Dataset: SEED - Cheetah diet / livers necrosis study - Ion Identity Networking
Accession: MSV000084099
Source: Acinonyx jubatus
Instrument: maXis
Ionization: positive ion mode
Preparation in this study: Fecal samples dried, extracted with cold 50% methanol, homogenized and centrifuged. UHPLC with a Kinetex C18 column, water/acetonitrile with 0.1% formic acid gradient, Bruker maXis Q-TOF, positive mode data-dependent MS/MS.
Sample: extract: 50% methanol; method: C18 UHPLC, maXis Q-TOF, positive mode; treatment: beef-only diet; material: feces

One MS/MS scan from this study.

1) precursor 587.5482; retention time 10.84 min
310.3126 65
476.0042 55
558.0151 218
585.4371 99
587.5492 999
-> Ion formula C36H72N2NaO2+; adduct and structure open. This ion alone may not settle the call.
